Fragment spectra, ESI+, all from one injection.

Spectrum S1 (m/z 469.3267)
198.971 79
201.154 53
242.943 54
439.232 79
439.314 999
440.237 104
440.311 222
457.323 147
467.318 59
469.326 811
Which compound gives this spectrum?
Neutral losses: CH2O to 439.314. Tentative formulas, best first: C25H45N2O6+ 0.11. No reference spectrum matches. Eluted at 6.7 min.

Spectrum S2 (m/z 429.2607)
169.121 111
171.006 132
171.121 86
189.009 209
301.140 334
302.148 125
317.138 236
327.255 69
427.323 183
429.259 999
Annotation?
Ion formula probably C24H38NaO5+. Eluted at 7.0 min.

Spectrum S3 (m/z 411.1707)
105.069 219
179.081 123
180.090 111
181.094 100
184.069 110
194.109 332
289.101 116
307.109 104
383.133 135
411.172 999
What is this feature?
Likely formula C24H27O4P ([M+H]+, ion C24H28O4P+). Class: Organic phosphoric acids and derivatives. Estimated probability 0.82. Eluted at 7.4 min.
Ranked candidates for C24H27O4P [M+H]+: Trixylyl phosphate, Cc1cc(C)cc(OP(=O)(Oc2ccc(C)cc2C)Oc2cccc(C)c2C)c1: 14%; tris(2,4-dimethylphenyl) phosphate, Cc1ccc(OP(=O)(Oc2ccc(C)cc2C)Oc2ccc(C)cc2C)c(C)c1: 9%; tris(2,3-dimethylphenyl) phosphate, Cc1cccc(OP(=O)(Oc2cccc(C)c2C)Oc2cccc(C)c2C)c1C: 7%; none of these: 70%
Peaks: 411.172: C24H28O4P+ (precursor); 289.101: C23H13+ (CH15O4P lost); 105.069: C8H9+

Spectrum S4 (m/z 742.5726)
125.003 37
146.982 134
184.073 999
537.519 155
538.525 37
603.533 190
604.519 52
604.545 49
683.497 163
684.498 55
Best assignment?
Probably PC O-34:3, C42H80NO7P, as [M+H]+. Estimated probability 0.74. Eluted at 7.4 min.
Peaks: 683.497: C39H72O7P+ (C3H9N lost); 603.533: C39H71O4+ (C3H10NO3P lost); 184.073: C5H15NO4P+

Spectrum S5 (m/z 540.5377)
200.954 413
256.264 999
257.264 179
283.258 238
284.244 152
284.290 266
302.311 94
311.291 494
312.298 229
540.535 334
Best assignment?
Ion formula probably C34H70NO3+. A better scan would help confirm this. Estimated probability 0.76. Eluted at 7.9 min.
Peaks: 540.535: C34H70NO3+ (precursor); 311.291: C20H39O2+; 256.264: C16H34NO+

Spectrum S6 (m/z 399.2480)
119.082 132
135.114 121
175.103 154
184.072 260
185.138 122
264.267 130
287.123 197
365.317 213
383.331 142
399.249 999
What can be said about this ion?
No confident formula. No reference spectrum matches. Eluted at 8.0 min.

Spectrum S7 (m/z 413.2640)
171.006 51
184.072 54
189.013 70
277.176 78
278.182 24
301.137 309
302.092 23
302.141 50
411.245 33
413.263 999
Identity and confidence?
Ion formula probably C24H38NaO4+. Eluted at 8.0 min.

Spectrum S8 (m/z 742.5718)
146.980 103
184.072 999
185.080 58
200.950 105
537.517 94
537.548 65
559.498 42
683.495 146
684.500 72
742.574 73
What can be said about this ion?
Probably PC O-34:3, C42H80NO7P, as [M+H]+. Estimated probability 0.74. Eluted at 8.4 min.
Peaks: 742.574: C42H81NO7P+ (precursor); 683.495: C39H72O7P+ (C3H9N lost); 185.080: C9H13O4+; 184.072: C5H15NO4P+

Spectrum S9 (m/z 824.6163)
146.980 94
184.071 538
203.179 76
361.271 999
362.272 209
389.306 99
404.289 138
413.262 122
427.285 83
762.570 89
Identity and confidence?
Ion formula probably C47H87NO8P+. Estimated probability 0.71. Eluted at 8.4 min.
Peaks: 404.289: C21H43NO4P+; 389.306: C25H41O3+; 361.271: C23H37O3+; 203.179: C15H23+

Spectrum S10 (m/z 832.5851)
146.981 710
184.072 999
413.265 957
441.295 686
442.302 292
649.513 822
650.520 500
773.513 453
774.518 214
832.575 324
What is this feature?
Probably PC 40:7, C48H82NO8P, as [M+H]+. Estimated probability 0.75. Eluted at 8.6 min.
Peaks: 832.575: C48H83NO8P+ (precursor); 773.513: C45H74O8P+ (C3H9N lost); 650.520: C39H73NO4P+ (C9H10O4 lost); 184.072: C5H15NO4P+

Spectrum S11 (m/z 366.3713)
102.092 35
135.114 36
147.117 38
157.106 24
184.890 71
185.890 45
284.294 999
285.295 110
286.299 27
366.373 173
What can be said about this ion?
Likely formula C24H47NO ([M+H]+, ion C24H48NO+). A better scan would help confirm this. Estimated probability 0.91. Eluted at 8.6 min.
Ranked candidates for C24H47NO [M+H]+: N-cyclohexyloctadecanamide, CCCCCCCCCCCCCCCCCC(=O)NC1CCCCC1: 42%; none of these: 58%
Peaks: 366.373: C24H48NO+ (precursor); 284.294: C18H38NO+ (C6H10 lost)

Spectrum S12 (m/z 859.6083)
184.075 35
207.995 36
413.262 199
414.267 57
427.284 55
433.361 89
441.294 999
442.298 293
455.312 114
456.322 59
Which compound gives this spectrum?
Composition C52H84NaO8+; not identified further. A better scan would help confirm this. Estimated probability 0.97. Eluted at 8.7 min.
Ranked candidates for C26H42O4 [2M+Na]+: Diisononyl phthalate, CC(C)CCCCCCOC(=O)c1ccccc1C(=O)OCCCCCCC(C)C: 30%; Bis(3,5,5-trimethylhexyl) phthalate, CC(CCOC(=O)c1ccccc1C(=O)OCCC(C)CC(C)(C)C)CC(C)(C)C: 10%; Dinonyl phthalate, CCCCCCCCCOC(=O)c1ccccc1C(=O)OCCCCCCCCC: 9%; bis(2,4-dimethylheptyl) benzene-1,2-dicarboxylate, CCCC(C)CC(C)COC(=O)c1ccccc1C(=O)OCC(C)CC(C)CCC: 7%; bis(2,6-dimethylheptyl) benzene-1,2-dicarboxylate, CC(C)CCCC(C)COC(=O)c1ccccc1C(=O)OCC(C)CCCC(C)C: 3%; none of these: 41%
Peaks: 441.294: C26H42NaO4+; 433.361: C26H50NaO3+; 413.262: C24H38NaO4+

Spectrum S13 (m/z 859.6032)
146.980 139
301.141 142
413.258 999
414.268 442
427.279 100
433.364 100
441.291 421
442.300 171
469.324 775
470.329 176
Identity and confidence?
Composition C52H84NaO8+; not identified further. A better scan would help confirm this. Much of the strong signal is not assigned to this ion. Eluted at 8.7 min.

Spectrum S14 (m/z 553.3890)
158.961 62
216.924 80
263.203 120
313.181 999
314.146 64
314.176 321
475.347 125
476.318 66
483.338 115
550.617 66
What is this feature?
Ion formula probably C30H58NaO5S+. Estimated probability 0.71. Eluted at 8.9 min.
Ranked candidates for C30H58O5S [M+Na]+: Didodecyl 3,3'-sulphinylbispropionate, CCCCCCCCCCCCOC(=O)CC[S+]([O-])CCC(=O)OCCCCCCCCCCCC: 37%; none of these: 63%
Peaks: 475.347: C26H51O5S+ (C4H7Na lost)

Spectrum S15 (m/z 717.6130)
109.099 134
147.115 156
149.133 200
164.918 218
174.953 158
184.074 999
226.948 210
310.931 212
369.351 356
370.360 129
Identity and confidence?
Small ions: 149.133 C11H17+. No confident formula. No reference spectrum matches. Eluted at 9.1 min.

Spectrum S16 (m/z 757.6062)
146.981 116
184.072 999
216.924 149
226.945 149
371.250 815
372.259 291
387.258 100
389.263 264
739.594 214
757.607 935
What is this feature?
Neutral losses: H2O to 739.594. No confident formula. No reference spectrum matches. Eluted at 9.2 min.

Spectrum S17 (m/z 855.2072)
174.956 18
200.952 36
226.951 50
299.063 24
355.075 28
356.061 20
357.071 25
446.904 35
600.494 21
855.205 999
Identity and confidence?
Ion formula probably C42H40NaO18+. A better scan would help confirm this. Eluted at 9.3 min.

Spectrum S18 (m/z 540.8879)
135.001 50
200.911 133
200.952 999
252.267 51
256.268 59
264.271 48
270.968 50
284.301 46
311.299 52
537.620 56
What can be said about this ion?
Likely inorganic or metal-containing ion. Estimated probability 0.80. Eluted at 9.3 min.

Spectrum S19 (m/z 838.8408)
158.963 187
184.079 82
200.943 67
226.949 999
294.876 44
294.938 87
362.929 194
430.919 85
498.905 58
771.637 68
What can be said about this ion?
Probably not a sample metabolite as such: salt cluster ion, C12H8O20F6Na11+. Estimated probability 0.89. Eluted at 9.6 min.

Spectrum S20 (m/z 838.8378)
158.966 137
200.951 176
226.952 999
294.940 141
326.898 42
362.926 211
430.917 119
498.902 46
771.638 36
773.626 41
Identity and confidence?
Probably not a sample metabolite as such: salt cluster ion, C12H8O20F6Na11+. Estimated probability 0.89. Eluted at 9.6 min.

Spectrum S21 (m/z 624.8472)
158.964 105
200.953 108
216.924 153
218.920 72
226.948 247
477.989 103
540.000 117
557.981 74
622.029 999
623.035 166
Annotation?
Likely inorganic or metal-containing ion. A better scan would help confirm this. Estimated probability 0.78. Eluted at 9.7 min.

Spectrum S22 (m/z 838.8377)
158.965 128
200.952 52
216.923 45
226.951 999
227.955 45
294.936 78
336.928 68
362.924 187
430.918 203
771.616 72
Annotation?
Probably not a sample metabolite as such: salt cluster ion, C12H8O20F6Na11+. Estimated probability 0.89. Eluted at 9.8 min.

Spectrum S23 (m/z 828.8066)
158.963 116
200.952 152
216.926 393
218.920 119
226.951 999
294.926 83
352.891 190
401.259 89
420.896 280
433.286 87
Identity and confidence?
Probably not a sample metabolite as such: salt cluster ion, C11H11O22ClNa13+. A better scan would help confirm this. Estimated probability 0.80. Eluted at 9.8 min.

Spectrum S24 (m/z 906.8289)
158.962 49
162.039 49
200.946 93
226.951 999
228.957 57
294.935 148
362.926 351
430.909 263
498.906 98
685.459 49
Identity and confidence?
Probably not a sample metabolite as such: salt cluster ion, C13H13O26Na14+. Estimated probability 0.90. Eluted at 9.9 min.

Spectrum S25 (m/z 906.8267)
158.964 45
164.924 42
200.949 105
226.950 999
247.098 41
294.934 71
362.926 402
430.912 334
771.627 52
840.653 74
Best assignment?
Probably not a sample metabolite as such: salt cluster ion, C13H13O26Na14+. Estimated probability 0.90. Eluted at 9.9 min.

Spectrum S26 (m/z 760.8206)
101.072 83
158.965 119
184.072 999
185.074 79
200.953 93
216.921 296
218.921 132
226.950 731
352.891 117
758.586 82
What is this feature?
Probably not a sample metabolite as such: salt cluster ion, C10H10O20ClNa12+. A better scan would help confirm this. Estimated probability 0.73. Eluted at 9.9 min.

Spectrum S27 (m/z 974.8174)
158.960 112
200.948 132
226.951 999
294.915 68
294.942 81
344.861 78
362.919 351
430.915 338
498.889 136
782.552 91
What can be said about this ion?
Probably not a sample metabolite as such: salt cluster ion, C14H14O28Na15+. Estimated probability 0.67. Eluted at 10.0 min.

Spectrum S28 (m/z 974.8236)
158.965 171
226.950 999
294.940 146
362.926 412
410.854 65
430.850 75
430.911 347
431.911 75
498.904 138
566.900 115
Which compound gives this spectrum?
Probably not a sample metabolite as such: salt cluster ion, C14H14O28Na15+. Estimated probability 0.65. Eluted at 10.1 min.

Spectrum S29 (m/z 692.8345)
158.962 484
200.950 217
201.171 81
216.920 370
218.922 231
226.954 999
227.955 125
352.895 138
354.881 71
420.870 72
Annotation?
Likely inorganic or metal-containing ion. Estimated probability 0.80. Eluted at 10.1 min.

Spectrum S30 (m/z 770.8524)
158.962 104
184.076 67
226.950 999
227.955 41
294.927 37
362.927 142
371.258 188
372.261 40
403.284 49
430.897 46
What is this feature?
Probably not a sample metabolite as such: salt cluster ion, C11H7O18F6Na10+. Estimated probability 0.90. Eluted at 10.2 min.

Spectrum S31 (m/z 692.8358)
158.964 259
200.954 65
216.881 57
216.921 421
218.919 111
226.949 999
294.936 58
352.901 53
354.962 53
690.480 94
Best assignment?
Likely inorganic or metal-containing ion. Estimated probability 0.80. Eluted at 10.2 min.

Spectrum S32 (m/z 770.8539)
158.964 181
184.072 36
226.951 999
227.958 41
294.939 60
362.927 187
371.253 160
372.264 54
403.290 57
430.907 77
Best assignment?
Probably not a sample metabolite as such: salt cluster ion, C11H7O18F6Na10+. A better scan would help confirm this. Estimated probability 0.88. Eluted at 10.2 min.

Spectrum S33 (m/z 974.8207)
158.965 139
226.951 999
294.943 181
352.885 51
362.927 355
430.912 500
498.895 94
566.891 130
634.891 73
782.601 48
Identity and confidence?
Ion formula probably C63H108NO6+. A better scan would help confirm this. Much of the strong signal is not assigned to this ion. Eluted at 10.2 min.

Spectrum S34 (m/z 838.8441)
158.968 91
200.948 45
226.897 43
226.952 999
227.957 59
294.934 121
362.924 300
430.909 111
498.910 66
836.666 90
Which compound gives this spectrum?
Probably not a sample metabolite as such: salt cluster ion, C12H8O20F6Na11+. Estimated probability 0.89. Eluted at 10.3 min.

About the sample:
Source given for the study: animalia
Acquired on: maXis
Preparation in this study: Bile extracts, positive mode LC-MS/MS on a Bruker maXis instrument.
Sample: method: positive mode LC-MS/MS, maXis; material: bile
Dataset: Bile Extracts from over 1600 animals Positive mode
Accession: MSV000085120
